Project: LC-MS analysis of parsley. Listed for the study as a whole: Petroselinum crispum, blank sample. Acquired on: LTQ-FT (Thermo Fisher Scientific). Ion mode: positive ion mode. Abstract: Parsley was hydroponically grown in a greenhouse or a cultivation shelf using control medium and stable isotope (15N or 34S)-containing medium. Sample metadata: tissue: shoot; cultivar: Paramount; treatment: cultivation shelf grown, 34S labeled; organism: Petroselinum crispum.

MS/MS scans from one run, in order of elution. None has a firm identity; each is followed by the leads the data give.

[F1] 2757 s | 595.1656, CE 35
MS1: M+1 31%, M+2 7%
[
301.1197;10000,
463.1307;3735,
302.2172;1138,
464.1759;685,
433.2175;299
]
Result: Ion formula probably C27H31O15+. This scan alone may not settle the call.

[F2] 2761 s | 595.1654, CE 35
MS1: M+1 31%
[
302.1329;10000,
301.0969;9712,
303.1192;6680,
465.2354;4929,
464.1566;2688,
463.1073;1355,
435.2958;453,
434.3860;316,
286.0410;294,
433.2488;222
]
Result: Ion formula probably C27H31O15+. This scan alone may not settle the call.

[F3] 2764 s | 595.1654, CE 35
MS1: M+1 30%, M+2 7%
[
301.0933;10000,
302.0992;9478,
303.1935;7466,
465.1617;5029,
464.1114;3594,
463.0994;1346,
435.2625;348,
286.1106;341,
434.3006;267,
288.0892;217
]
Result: Ion formula probably C27H31O15+. This scan alone may not settle the call.

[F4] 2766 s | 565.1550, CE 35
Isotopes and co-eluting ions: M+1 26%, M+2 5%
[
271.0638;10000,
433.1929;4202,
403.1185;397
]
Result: Ion formula probably C26H29O14+. This scan alone may not settle the call.

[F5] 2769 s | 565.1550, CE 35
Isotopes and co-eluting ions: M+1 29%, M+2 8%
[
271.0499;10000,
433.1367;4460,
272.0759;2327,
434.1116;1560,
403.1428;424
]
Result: Ion formula probably C26H29O14+. This scan alone may not settle the call. Much of the strong signal is not assigned to this ion.

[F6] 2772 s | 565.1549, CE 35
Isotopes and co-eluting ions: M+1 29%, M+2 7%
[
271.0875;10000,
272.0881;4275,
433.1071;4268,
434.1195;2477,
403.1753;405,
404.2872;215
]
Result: Ion formula probably C26H29O14+. This scan alone may not settle the call. Much of the strong signal is not assigned to this ion.

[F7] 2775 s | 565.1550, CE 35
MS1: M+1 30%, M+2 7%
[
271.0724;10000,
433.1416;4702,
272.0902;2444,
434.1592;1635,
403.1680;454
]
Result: Ion formula probably C26H29O14+. This scan alone may not settle the call. Much of the strong signal is not assigned to this ion.

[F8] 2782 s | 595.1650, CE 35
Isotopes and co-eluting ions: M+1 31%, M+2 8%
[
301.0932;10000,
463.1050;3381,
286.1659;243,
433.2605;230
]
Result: Ion formula probably C27H31O15+. This scan alone may not settle the call. Confidence 0.88.
Peak assignments: 301.0932 = C13H17O8+

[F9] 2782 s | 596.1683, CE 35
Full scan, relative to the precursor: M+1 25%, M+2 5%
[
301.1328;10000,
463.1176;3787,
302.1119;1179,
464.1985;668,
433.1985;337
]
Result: Ion formula probably C27H31O15+. The selected precursor is its M+1 isotope peak.

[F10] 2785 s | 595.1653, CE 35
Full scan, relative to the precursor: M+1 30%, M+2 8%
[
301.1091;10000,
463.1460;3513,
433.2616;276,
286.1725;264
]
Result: Ion formula C27H31O15+; adduct and structure open.

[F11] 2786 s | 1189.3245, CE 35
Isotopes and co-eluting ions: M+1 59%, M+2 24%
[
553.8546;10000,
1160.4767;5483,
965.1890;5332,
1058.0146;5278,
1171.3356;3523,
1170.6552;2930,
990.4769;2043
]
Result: Ion formula probably C54H61O30+. This scan alone may not settle the call. Much of the strong signal is not assigned to this ion.

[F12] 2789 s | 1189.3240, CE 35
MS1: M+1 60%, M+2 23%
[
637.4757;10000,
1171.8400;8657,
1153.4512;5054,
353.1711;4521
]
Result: Ion formula probably C54H61O30+. This scan alone may not settle the call. Much of the strong signal is not assigned to this ion.

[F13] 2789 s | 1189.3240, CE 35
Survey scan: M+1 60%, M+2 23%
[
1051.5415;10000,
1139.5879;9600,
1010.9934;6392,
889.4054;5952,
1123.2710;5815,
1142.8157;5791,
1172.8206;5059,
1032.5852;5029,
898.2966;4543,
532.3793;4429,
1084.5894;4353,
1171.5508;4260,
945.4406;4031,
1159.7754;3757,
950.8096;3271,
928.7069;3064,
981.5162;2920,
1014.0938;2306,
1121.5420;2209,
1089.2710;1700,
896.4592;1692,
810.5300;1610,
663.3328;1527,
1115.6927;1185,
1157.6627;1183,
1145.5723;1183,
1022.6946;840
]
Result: Ion formula probably C54H61O30+. This scan alone may not settle the call. Much of the strong signal is not assigned to this ion.

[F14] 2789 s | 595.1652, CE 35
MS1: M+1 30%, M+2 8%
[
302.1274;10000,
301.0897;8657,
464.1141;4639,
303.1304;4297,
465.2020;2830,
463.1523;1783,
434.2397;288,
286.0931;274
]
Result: Ion formula probably C27H31O15+. This scan alone may not settle the call.

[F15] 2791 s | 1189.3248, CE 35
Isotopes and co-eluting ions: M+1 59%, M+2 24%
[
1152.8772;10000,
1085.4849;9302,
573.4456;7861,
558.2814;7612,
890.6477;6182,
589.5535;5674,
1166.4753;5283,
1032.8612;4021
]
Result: Ion formula probably C54H61O30+. This scan alone may not settle the call. Much of the strong signal is not assigned to this ion.

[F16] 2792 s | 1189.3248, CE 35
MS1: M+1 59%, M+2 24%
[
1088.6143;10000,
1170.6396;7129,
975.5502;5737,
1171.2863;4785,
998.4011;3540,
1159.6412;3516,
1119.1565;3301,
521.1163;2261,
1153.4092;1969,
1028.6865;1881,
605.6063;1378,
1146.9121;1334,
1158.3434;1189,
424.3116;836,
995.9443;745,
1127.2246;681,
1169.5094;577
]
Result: Ion formula probably C54H61O30+. This scan alone may not settle the call. Much of the strong signal is not assigned to this ion.
